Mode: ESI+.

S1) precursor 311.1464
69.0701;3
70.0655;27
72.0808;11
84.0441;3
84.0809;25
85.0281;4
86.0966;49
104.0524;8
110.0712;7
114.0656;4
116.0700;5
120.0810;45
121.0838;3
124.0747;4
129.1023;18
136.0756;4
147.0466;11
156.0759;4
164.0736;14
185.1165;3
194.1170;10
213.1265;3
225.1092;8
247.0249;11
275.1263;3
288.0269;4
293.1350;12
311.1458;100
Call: Losses from the precursor: H2O to 293.1350. Formula candidates: C12H19N6O4+, score 0.62. If right, neutral C12H18N6O4, [M+H]+. Under C12H19N6O4+: fragments: 293.1350 C12H17N6O3+, 275.1263 C12H15N6O2+, 225.1092 C8H13N6O2+, 136.0756 C8H10NO+, 129.1023 C6H13N2O+, 120.0810 C8H10N+, 116.0700 C5H10NO2+, 114.0656 C4H8N3O+, 110.0712 C5H8N3+, 86.0966 C5H12N+, 85.0281 C4H5O2+, 84.0809 C5H10N+, 84.0441 C4H6NO+, 72.0808 C4H10N+, 70.0655 C4H8N+, 69.0701 C5H9+. Eluted at 2.2 min.

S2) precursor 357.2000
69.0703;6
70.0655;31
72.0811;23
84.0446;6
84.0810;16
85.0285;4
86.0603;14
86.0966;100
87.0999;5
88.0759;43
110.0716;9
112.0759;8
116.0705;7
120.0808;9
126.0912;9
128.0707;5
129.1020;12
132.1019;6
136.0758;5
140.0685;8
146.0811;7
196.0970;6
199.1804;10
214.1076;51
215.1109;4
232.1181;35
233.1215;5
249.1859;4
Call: Low-mass fragments fit 146.0811 C6H12NO3+, 120.0808 C8H10N+, 116.0705 C5H10NO2+, 88.0759 C4H10NO+, 86.0966 C5H12N+, 86.0603 C4H8NO+, 84.0810 C5H10N+, 84.0446 C4H6NO+, 72.0811 C4H10N+, 70.0655 C4H8N+, 69.0703 C5H9+. Often a marker: 86.0966 (leucine or isoleucine immonium), 84.0810 (lysine or pipecolate immonium), 70.0655 (proline immonium); isomers are possible. Formula candidates: C17H29N2O6+, score 0.08. Eluted at 2.1 min.

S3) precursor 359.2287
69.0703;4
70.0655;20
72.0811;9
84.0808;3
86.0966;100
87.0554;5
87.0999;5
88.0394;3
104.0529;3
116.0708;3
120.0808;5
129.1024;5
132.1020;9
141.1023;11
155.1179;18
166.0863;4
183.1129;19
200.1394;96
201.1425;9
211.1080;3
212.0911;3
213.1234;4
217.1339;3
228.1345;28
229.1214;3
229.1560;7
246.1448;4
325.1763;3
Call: [M+H]+ of C16H30N4O5; a weak lead is Asn-Leu-Ile, CCC(C)C(NC(=O)C(CC(C)C)NC(=O)C(N)CC(N)=O)C(=O)O or something close to it. Class: Polypeptides. Eluted at 2.2 min.
Annotated peaks: 229.1560 = C11H21N2O3+ | 228.1345 = C10H18N3O3+ | 200.1394 = C9H18N3O2+ | 183.1129 = C9H15N2O2+ | 155.1179 = C8H15N2O+ | 141.1023 = C7H13N2O+ | 132.1020 = C6H14NO2+ | 129.1024 = C6H13N2O+ | 120.0808 = C8H10N+ | 87.0554 = C3H7N2O+ | 86.0966 = C5H12N+ | 72.0811 = C4H10N+ | 70.0655 = C4H8N+

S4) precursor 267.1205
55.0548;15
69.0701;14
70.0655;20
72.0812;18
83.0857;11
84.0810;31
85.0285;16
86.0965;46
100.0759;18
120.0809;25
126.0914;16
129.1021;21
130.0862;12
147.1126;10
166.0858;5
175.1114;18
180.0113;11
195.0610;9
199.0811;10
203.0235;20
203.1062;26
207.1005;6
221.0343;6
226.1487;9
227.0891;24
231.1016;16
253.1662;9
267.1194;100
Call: Losses from the precursor: C2H4O2 to 207.1005. Low-mass fragments fit 147.1126 C6H15N2O2+, 120.0809 C8H10N+, 86.0965 C5H12N+, 85.0285 C4H5O2+, 84.0810 C5H10N+, 83.0857 C6H11+, 72.0812 C4H10N+, 70.0655 C4H8N+, 69.0701 C5H9+, 55.0548 C4H7+. Often a marker: 120.0809 (phenylalanine immonium), 86.0965 (leucine or isoleucine immonium), 84.0810 (lysine or pipecolate immonium); isomers are possible. Eluted at 2.1 min.

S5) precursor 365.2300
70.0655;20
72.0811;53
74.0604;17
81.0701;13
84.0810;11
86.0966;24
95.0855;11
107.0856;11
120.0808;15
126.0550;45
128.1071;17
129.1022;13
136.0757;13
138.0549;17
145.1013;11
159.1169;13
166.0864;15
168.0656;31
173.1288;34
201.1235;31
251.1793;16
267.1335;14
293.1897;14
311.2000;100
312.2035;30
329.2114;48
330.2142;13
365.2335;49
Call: Losses from the precursor: 3 H2O to 311.2000. Low-mass fragments fit 159.1169 C12H15+, 145.1013 C11H13+, 120.0808 C8H10N+, 107.0856 C8H11+, 95.0855 C7H11+, 86.0966 C5H12N+, 84.0810 C5H10N+, 81.0701 C6H9+, 74.0604 C3H8NO+, 72.0811 C4H10N+, 70.0655 C4H8N+. Often a marker: 120.0808 (phenylalanine immonium), 86.0966 (leucine or isoleucine immonium), 70.0655 (proline immonium); isomers are possible. Eluted at 2.1 min.

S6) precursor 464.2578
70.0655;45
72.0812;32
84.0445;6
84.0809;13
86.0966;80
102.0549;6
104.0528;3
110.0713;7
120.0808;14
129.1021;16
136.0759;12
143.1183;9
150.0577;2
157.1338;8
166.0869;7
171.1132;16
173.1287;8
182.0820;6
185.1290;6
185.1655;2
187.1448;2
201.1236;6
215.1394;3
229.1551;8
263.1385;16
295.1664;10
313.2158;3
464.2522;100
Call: Low-mass fragments fit 143.1183 C7H15N2O+, 120.0808 C8H10N+, 102.0549 C4H8NO2+, 86.0966 C5H12N+, 84.0809 C5H10N+, 84.0445 C4H6NO+, 72.0812 C4H10N+, 70.0655 C4H8N+. Often a marker: 120.0808 (phenylalanine immonium), 86.0966 (leucine or isoleucine immonium), 84.0809 (lysine or pipecolate immonium); isomers are possible. Formula candidates: C24H38N3O4S+, score 0.15. Eluted at 2.3 min.

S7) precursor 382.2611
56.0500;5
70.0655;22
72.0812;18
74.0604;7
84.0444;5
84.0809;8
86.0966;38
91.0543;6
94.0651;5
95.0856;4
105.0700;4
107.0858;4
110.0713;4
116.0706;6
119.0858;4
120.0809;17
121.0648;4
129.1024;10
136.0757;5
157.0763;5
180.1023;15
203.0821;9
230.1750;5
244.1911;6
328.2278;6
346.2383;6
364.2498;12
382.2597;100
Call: Losses from the precursor: H2O to 364.2498. Formula candidates: C21H36NO5+, score 0.72. If right, neutral C21H35NO5, [M+H]+. Under C21H36NO5+: main product ions: 364.2498 C21H34NO4+, 346.2383 C21H32NO3+, 328.2278 C21H30NO2+, 244.1911 C13H26NO3+, 230.1750 C12H24NO3+, 180.1023 C10H14NO2+, 136.0757 C8H10NO+, 121.0648 C8H9O+, 120.0809 C8H10N+, 119.0858 C9H11+, 116.0706 C5H10NO2+, 107.0858 C8H11+, 105.0700 C8H9+, 95.0856 C7H11+, 94.0651 C6H8N+, 91.0543 C7H7+, 86.0966 C5H12N+, 84.0809 C5H10N+, 84.0444 C4H6NO+, 74.0604 C3H8NO+, 72.0812 C4H10N+, 70.0655 C4H8N+, 56.0500 C3H6N+. Eluted at 2.2 min.

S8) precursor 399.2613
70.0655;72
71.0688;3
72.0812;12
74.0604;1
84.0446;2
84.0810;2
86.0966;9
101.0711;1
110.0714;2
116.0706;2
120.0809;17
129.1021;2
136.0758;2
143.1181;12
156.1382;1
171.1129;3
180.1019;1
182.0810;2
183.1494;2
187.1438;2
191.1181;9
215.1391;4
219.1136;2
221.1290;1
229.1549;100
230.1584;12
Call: [M+H]+ of C19H34N4O5; a weak lead is CCC(C)C(NC(=O)C1CCCN1C(=O)C(NC(=O)C(C)N)C(C)C)C(=O)O or something close to it. Eluted at 2.1 min.
Possible structures for C19H34N4O5 [M+H]+ (probability): CCC(C)C(NC(=O)C1CCCN1C(=O)C(NC(=O)C(C)N)C(C)C)C(=O)O, p=12% | CCC(C)C(NC(=O)C1CCCN1C(=O)C(C)NC(=O)C(N)C(C)C)C(=O)O (in silico), p=4% | not listed, p=84%
Annotated peaks: 229.1549 = C11H21N2O3+ | 191.1181 = C11H15N2O+ | 143.1181 = C7H15N2O+ | 120.0809 = C8H10N+ | 86.0966 = C5H12N+ | 72.0812 = C4H10N+ | 70.0655 = C4H8N+

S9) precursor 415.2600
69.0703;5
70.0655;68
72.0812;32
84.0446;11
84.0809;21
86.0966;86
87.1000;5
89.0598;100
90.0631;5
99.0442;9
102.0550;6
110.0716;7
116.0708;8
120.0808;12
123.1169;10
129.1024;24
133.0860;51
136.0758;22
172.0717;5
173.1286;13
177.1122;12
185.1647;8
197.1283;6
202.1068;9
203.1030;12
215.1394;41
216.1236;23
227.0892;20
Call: Ion formula probably C24H35N2O4+. This ion alone may not settle the call. Eluted at 2.1 min.
Annotated peaks: 216.1236 = C10H18NO4+ | 215.1394 = C10H19N2O3+ | 203.1030 = C8H15N2O4+ | 202.1068 = C9H16NO4+ | 197.1283 = C10H17N2O2+ | 185.1647 = C10H21N2O+ | 173.1286 = C8H17N2O2+ | 136.0758 = C8H10NO+ | 129.1024 = C6H13N2O+ | 123.1169 = C9H15+ | 120.0808 = C8H10N+ | 116.0708 = C5H10NO2+ | 102.0550 = C4H8NO2+ | 99.0442 = C5H7O2+ | 86.0966 = C5H12N+ | 84.0809 = C5H10N+ | 84.0446 = C4H6NO+ | 72.0812 = C4H10N+ | 70.0655 = C4H8N+ | 69.0703 = C5H9+

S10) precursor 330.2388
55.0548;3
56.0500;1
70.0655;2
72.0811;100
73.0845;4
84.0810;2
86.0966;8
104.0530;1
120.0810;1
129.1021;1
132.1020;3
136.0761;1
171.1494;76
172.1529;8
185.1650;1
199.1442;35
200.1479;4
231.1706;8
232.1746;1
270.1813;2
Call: Likely formula C16H31N3O4 ([M+H]+, ion C16H32N3O4+). Eluted at 2.1 min.
Possible structures for C16H31N3O4 [M+H]+ (probability): Val-Val-Leu, CC(C)CC(NC(=O)C(NC(=O)C(N)C(C)C)C(C)C)C(=O)O, p=29% | Val-Val-Ile, CCC(C)C(NC(=O)C(NC(=O)C(N)C(C)C)C(C)C)C(=O)O, p=18% | not listed, p=53%
Annotated peaks: 231.1706 = C11H23N2O3+ loss of C5H9NO | 199.1442 = C10H19N2O2+ | 171.1494 = C9H19N2O+ | 86.0966 = C5H12N+ | 72.0811 = C4H10N+

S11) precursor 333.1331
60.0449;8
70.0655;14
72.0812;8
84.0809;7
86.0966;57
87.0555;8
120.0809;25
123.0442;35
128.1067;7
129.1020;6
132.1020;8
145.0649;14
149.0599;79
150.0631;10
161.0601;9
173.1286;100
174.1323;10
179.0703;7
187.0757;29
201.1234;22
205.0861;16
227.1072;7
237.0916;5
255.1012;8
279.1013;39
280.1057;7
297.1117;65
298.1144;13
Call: Losses from the precursor: 2 H2O to 297.1117, 3 H2O to 279.1013, C6H10O4 to 187.0757. Low-mass fragments fit 120.0809 C8H10N+, 87.0555 C3H7N2O+, 86.0966 C5H12N+, 84.0809 C5H10N+, 72.0812 C4H10N+, 70.0655 C4H8N+, 60.0449 C2H6NO+. Often a marker: 120.0809 (phenylalanine immonium), 86.0966 (leucine or isoleucine immonium); isomers are possible. Eluted at 2.2 min.

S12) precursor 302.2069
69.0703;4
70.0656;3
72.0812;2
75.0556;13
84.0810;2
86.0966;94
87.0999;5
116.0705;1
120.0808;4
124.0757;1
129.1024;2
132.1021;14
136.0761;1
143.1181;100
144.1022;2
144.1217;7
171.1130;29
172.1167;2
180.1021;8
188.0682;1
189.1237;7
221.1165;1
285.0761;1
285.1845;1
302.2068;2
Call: [M+H]+ of C14H27N3O4; a weak lead is Gly-Leu-Ile, CCC(C)C(NC(=O)C(CC(C)C)NC(=O)CN)C(=O)O or something close to it. Eluted at 2.2 min.
Possible structures for C14H27N3O4 [M+H]+ (probability): Gly-Ile-Ile, CCC(C)C(NC(=O)C(NC(=O)CN)C(C)CC)C(=O)O, p=17% | Gly-Leu-Ile, CCC(C)C(NC(=O)C(CC(C)C)NC(=O)CN)C(=O)O, p=5% | Gly-Ile-Leu, CCC(C)C(NC(=O)CN)C(=O)NC(CC(C)C)C(=O)O, p=4% | not listed, p=74%
Annotated peaks: 302.2068 = C14H28N3O4+ precursor | 189.1237 = C8H17N2O3+ | 171.1130 = C8H15N2O2+ | 143.1181 = C7H15N2O+ | 132.1021 = C6H14NO2+ | 86.0966 = C5H12N+ | 75.0556 = C2H7N2O+

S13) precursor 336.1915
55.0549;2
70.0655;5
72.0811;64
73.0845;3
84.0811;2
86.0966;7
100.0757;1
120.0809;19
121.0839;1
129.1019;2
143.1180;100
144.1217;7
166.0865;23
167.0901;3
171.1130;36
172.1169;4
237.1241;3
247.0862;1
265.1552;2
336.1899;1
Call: [M+H]+ of C17H25N3O4; a weak lead is Ala-Val-Phe, CC(N)C(=O)NC(C(=O)NC(Cc1ccccc1)C(=O)O)C(C)C or something close to it. Class: Polypeptides. Eluted at 2.1 min.
Possible structures for C17H25N3O4 [M+H]+ (probability): Ala-Val-Phe, CC(N)C(=O)NC(C(=O)NC(Cc1ccccc1)C(=O)O)C(C)C, p=25% | Val-Ala-Phe, CC(NC(=O)C(N)C(C)C)C(=O)NC(Cc1ccccc1)C(=O)O, p=7% | not listed, p=68%
Annotated peaks: 336.1899 = C17H26N3O4+ precursor | 171.1130 = C8H15N2O2+ | 166.0865 = C9H12NO2+ | 143.1180 = C7H15N2O+ | 120.0809 = C8H10N+ | 86.0966 = C5H12N+ | 72.0811 = C4H10N+ | 70.0655 = C4H8N+

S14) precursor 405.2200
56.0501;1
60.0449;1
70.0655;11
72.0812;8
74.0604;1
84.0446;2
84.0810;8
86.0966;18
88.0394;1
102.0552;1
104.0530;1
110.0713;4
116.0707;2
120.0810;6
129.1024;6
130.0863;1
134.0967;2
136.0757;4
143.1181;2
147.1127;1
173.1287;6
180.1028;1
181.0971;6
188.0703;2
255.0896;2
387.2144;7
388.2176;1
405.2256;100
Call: Low-mass fragments fit 134.0967 C9H12N+, 120.0810 C8H10N+, 116.0707 C5H10NO2+, 102.0552 C4H8NO2+, 88.0394 C3H6NO2+, 86.0966 C5H12N+, 84.0810 C5H10N+, 84.0446 C4H6NO+, 74.0604 C3H8NO+, 72.0812 C4H10N+, 70.0655 C4H8N+, 60.0449 C2H6NO+, 56.0501 C3H6N+. Often a marker: 120.0810 (phenylalanine immonium), 86.0966 (leucine or isoleucine immonium), 84.0810 (lysine or pipecolate immonium); isomers are possible. Formula candidates: C22H33N2O3S+, score 0.10. Eluted at 2.2 min.

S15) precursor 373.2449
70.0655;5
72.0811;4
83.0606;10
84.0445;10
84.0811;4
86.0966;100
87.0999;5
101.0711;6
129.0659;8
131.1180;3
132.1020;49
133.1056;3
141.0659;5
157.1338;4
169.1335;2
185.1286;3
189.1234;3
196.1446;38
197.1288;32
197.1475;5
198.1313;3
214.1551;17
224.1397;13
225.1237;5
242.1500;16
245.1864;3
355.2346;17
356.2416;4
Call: [M+H]+ of C17H32N4O5; a weak lead is Gln-Leu-Ile, CCC(C)C(NC(=O)C(CC(C)C)NC(=O)C(N)CCC(N)=O)C(=O)O or something close to it. Eluted at 2.2 min.
Annotated peaks: 355.2346 = C17H31N4O4+ loss of H2O | 242.1500 = C11H20N3O3+ | 225.1237 = C11H17N2O3+ | 224.1397 = C11H18N3O2+ | 214.1551 = C10H20N3O2+ | 197.1288 = C10H17N2O2+ | 196.1446 = C10H18N3O+ | 141.0659 = C6H9N2O2+ | 132.1020 = C6H14NO2+ | 129.0659 = C5H9N2O2+ | 101.0711 = C4H9N2O+ | 86.0966 = C5H12N+ | 84.0445 = C4H6NO+ | 83.0606 = C4H7N2+ | 70.0655 = C4H8N+

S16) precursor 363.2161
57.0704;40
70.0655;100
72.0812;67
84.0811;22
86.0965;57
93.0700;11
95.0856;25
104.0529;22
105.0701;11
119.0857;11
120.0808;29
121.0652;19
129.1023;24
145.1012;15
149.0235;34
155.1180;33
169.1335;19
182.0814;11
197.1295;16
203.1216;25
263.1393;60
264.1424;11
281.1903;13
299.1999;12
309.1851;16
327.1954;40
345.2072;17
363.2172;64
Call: Losses from the precursor: H2O to 345.2072, 2 H2O to 327.1954, 3 H2O to 309.1851, CH2O2 + H2O to 299.1999. Low-mass fragments fit 145.1012 C11H13+, 121.0652 C8H9O+, 120.0808 C8H10N+, 119.0857 C9H11+, 105.0701 C8H9+, 95.0856 C7H11+, 93.0700 C7H9+, 86.0965 C5H12N+, 84.0811 C5H10N+, 72.0812 C4H10N+, 70.0655 C4H8N+, 57.0704 C4H9+. Often a marker: 120.0808 (phenylalanine immonium), 86.0965 (leucine or isoleucine immonium), 84.0811 (lysine or pipecolate immonium); isomers are possible. Eluted at 2.2 min.

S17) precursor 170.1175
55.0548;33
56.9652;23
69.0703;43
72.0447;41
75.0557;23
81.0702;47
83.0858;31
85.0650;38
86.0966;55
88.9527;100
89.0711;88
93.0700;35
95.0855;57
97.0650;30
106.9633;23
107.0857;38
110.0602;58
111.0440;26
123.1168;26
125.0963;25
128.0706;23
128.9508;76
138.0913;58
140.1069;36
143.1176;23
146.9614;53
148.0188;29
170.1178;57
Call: Ion formula probably C9H16NO2+. Eluted at 2.2 min.
Annotated peaks: 170.1178 = C9H16NO2+ precursor | 140.1069 = C8H14NO+ loss of CH2O | 138.0913 = C8H12NO+ loss of CH4O | 128.0706 = C6H10NO2+ loss of C3H6 | 125.0963 = C8H13O+ loss of CH3NO | 111.0440 = C6H7O2+ loss of C3H9N | 110.0602 = C6H8NO+ loss of C3H8O | 107.0857 = C8H11+ loss of CH5NO2 | 97.0650 = C6H9O+ loss of C3H7NO | 95.0855 = C7H11+ loss of C2H5NO2 | 93.0700 = C7H9+ loss of C2H7NO2 | 86.0966 = C5H12N+ loss of C4H4O2 | 85.0650 = C5H9O+ loss of C4H7NO | 83.0858 = C6H11+ loss of C3H5NO2 | 81.0702 = C6H9+ loss of C3H7NO2 | 72.0447 = C3H6NO+ loss of C6H10O | 69.0703 = C5H9+ | 55.0548 = C4H7+

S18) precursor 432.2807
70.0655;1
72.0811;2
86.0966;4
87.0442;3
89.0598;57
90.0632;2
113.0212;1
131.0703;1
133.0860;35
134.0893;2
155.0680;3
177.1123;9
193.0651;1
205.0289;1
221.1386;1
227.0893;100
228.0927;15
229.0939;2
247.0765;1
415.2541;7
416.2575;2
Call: Ion formula probably C18H42NO10+. This ion alone may not settle the call. Eluted at 2.1 min.

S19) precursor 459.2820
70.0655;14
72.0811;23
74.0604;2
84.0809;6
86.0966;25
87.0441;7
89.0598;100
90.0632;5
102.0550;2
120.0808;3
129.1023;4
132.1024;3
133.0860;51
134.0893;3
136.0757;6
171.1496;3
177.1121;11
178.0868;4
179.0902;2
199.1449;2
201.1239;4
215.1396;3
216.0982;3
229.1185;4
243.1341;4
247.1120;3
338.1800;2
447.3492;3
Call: Low-mass fragments fit 89.0598 C4H9O2+, 87.0441 C4H7O2+, 86.0966 C5H12N+, 84.0809 C5H10N+, 72.0811 C4H10N+, 70.0655 C4H8N+. Often a marker: 89.0598 (polyethylene glycol unit), 86.0966 (leucine or isoleucine immonium); isomers are possible. Eluted at 2.2 min.

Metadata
Organism or sample type: Rattus norvegicus
Mass spectrometer: Q Exactive
Preparation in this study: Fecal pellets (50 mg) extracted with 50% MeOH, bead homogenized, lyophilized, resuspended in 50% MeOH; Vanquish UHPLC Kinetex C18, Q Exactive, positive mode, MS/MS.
Sample metadata: material: feces
Title: ONR RatStudy
Keywords: Sleep Deprivation
MassIVE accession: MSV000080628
